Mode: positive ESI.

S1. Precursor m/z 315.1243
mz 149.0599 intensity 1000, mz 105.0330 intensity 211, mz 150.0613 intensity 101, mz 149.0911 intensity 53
Likely Diethylene glycol dibenzoate, O=C(OCCOCCOC(=O)c1ccccc1)c1ccccc1 or a close isomer (C18H18O5, [M+H]+). Estimated probability 0.89. Retention time: 101 s.
Candidates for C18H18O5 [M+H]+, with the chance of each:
  Diethylene glycol dibenzoate, O=C(OCCOCCOC(=O)c1ccccc1)c1ccccc1: 42%
  none of these: 58%

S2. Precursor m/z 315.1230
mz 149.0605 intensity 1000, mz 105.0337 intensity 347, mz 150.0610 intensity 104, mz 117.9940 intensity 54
Likely Diethylene glycol dibenzoate, O=C(OCCOCCOC(=O)c1ccccc1)c1ccccc1 or a close isomer (C18H18O5, [M+H]+). Estimated probability 0.89. Retention time: 261 s.
Candidates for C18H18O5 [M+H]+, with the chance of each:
  Diethylene glycol dibenzoate, O=C(OCCOCCOC(=O)c1ccccc1)c1ccccc1: 42%
  none of these: 58%

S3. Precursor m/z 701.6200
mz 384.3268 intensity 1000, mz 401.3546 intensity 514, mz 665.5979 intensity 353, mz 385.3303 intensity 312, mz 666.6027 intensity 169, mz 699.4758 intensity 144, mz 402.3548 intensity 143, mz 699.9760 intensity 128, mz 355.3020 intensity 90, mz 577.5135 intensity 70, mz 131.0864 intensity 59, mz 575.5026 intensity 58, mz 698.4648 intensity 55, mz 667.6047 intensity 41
Losses from the precursor: 2 H2O to 665.5979. Tentative composition C44H81N2O4+. Estimated probability 0.67. Retention time: 576 s.
Candidates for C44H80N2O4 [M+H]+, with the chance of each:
  CCCCCCC(O)CCCCCCCCCCC(=O)NCc1cccc(CNC(=O)CCCCCCCCCCC(O)CCCCCC)c1: 28%
  CCCCCCC(O)CCCCCCCCCCC(=O)NCc1ccc(CNC(=O)CCCCCCCCCCC(O)CCCCCC)cc1: 17%
  CCCCCCCC(O)CCCCCCCCCC(=O)NCc1cccc(CNC(=O)CCCCCCCCCC(O)CCCCCCC)c1: 3%
  none of these: 52%

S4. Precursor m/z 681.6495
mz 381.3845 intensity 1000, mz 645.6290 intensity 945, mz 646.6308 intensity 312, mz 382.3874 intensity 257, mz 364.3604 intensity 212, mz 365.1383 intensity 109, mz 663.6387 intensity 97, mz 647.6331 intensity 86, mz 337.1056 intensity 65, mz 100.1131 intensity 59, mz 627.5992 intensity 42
Losses from the precursor: 2 H2O to 645.6290. Retention time: 579 s.

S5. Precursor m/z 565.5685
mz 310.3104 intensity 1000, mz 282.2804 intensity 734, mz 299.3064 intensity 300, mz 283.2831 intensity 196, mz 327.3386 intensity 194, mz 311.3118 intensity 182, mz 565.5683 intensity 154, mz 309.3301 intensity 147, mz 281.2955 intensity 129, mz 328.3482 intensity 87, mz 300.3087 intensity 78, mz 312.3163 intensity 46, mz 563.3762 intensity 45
[M+H]+ of C36H72N2O2; a weak lead is N-[2-(hexadecanoylamino)ethyl]octadecanamide, CCCCCCCCCCCCCCCCCC(=O)NCCNC(=O)CCCCCCCCCCCCCCC or something close to it. Estimated probability 0.52. Retention time: 604 s.
Candidates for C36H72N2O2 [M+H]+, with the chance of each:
  N-[2-(hexadecanoylamino)ethyl]octadecanamide, CCCCCCCCCCCCCCCCCC(=O)NCCNC(=O)CCCCCCCCCCCCCCC: 43%
  none of these: 57%

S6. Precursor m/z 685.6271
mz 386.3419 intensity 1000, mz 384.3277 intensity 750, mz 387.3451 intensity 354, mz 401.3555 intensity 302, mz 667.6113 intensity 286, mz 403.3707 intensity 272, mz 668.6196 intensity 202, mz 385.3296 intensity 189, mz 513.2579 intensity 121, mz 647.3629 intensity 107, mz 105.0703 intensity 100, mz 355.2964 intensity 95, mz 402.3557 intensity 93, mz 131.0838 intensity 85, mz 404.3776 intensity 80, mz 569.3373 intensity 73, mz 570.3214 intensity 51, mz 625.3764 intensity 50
Tentative composition C44H81N2O3+. Estimated probability 0.59. Retention time: 666 s.
Candidates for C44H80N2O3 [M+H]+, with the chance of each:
  CCCCCCCCCCCCCCCCCC(=O)NCc1cccc(CNC(=O)CCCCCCCCCCC(O)CCCCCC)c1: 26%
  none of these: 74%

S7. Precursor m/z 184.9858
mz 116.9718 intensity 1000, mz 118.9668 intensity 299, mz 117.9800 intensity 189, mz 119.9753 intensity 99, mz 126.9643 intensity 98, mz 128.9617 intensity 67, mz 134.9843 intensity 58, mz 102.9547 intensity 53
Likely inorganic or metal-containing ion. Estimated probability 0.80. Retention time: 670 s.

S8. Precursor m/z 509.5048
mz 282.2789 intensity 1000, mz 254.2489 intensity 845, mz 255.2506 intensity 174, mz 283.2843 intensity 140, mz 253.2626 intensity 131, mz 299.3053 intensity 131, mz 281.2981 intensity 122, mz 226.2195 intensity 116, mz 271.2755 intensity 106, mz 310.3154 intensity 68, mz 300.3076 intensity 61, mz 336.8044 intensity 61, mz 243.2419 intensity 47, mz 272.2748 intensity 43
[M+H]+ of C32H64N2O2; a weak lead is N-[2-(tetradecanoylamino)ethyl]hexadecanamide, CCCCCCCCCCCCCCCC(=O)NCCNC(=O)CCCCCCCCCCCCC or something close to it. Class: Fatty Acyls. Estimated probability 0.50. Retention time: 670 s.
Candidates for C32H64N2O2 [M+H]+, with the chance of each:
  N-[2-(tetradecanoylamino)ethyl]hexadecanamide, CCCCCCCCCCCCCCCC(=O)NCCNC(=O)CCCCCCCCCCCCC: 50%
  none of these: 50%

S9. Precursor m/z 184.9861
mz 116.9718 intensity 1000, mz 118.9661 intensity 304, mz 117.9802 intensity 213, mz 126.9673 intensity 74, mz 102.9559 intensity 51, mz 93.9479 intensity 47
Likely inorganic or metal-containing ion. Estimated probability 0.80. Retention time: 702 s.

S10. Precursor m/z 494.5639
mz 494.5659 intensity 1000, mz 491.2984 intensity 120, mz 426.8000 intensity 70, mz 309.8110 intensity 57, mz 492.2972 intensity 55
Likely inorganic or metal-containing ion. A better scan would help confirm this. Estimated probability 0.68. Retention time: 704 s.

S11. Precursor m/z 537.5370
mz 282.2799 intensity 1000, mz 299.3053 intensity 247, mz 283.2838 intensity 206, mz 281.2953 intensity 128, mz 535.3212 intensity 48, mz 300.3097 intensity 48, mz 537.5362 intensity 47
[M+H]+ of C34H68N2O2; a weak lead is N-[2-(hexadecanoylamino)ethyl]hexadecanamide, CCCCCCCCCCCCCCCC(=O)NCCNC(=O)CCCCCCCCCCCCCCC or something close to it. Class: Fatty Acyls. Estimated probability 0.68. Retention time: 718 s.
Candidates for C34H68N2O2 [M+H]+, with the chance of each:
  N-[2-(hexadecanoylamino)ethyl]hexadecanamide, CCCCCCCCCCCCCCCC(=O)NCCNC(=O)CCCCCCCCCCCCCCC: 68%
  none of these: 32%

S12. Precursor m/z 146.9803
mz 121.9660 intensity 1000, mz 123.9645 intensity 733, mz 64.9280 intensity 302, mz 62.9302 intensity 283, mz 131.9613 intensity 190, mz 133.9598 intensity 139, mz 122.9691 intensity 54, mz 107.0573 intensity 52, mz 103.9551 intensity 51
Likely inorganic or metal-containing ion. Estimated probability 0.80. Retention time: 787 s.

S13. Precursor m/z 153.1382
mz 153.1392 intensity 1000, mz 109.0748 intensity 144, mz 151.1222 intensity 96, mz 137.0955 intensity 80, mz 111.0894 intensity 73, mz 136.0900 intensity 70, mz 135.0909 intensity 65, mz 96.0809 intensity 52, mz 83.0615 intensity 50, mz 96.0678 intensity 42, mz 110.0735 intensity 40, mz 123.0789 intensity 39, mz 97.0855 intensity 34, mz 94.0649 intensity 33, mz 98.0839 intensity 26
Losses from the precursor: C3H9N to 94.0649. Retention time: 788 s.

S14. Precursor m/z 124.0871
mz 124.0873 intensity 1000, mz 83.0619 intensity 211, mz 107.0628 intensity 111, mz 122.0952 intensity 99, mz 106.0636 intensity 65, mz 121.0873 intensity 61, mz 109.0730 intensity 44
The ion is C6H10N3+. A better scan would help confirm this. Retention time: 788 s.

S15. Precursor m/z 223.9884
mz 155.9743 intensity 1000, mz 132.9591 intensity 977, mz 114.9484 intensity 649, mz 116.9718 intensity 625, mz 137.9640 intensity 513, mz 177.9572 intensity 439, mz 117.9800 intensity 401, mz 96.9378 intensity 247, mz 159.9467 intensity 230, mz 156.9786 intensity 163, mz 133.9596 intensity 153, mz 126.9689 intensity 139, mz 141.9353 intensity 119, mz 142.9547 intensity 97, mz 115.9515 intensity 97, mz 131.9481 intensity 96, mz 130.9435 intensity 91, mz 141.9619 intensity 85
Likely inorganic or metal-containing ion. Estimated probability 0.80. Retention time: 791 s.

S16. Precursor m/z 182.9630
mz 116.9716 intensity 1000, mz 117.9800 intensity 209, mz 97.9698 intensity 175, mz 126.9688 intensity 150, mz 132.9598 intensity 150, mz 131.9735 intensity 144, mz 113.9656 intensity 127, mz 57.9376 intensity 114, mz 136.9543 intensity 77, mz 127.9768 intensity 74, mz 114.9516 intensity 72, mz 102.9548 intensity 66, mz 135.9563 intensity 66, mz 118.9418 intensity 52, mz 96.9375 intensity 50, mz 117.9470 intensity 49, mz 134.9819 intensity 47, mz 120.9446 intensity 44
Likely inorganic or metal-containing ion. Estimated probability 0.80. Retention time: 791 s.

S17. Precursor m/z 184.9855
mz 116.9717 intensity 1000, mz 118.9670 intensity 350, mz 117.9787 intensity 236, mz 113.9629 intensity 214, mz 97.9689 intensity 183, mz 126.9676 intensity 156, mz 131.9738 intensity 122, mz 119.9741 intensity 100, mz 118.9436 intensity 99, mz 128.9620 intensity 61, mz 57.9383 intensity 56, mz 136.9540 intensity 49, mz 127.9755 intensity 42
Likely inorganic or metal-containing ion. Estimated probability 0.80. Retention time: 794 s.

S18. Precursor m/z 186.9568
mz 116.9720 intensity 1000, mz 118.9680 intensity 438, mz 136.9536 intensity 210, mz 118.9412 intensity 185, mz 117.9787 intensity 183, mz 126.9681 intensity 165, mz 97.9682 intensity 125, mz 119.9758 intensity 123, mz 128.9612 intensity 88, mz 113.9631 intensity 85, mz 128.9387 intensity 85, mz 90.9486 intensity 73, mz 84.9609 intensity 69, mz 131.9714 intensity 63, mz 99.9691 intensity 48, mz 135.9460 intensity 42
Likely inorganic or metal-containing ion. Estimated probability 0.80. Retention time: 800 s.

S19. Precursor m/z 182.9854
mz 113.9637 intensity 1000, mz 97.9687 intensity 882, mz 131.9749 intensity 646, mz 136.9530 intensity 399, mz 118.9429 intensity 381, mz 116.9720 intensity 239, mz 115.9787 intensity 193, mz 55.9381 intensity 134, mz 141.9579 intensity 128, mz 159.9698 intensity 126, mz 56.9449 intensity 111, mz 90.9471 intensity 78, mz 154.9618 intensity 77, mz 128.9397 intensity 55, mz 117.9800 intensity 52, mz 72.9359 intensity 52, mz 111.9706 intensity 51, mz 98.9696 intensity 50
Likely inorganic or metal-containing ion. Estimated probability 0.80. Retention time: 806 s.

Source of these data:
Acquired on: maXis
Study design: Untargeted metabolomics survey of many fruits, vegetables and herbs as part of the Global FoodOmics project. Each food item is extracted with ethanol and profiled by LC-MS/MS, with solvent blanks between samples.
Run type: blank
Method: solvent blank
Data set: GFOP - Food - Plate2 fruit vegetable
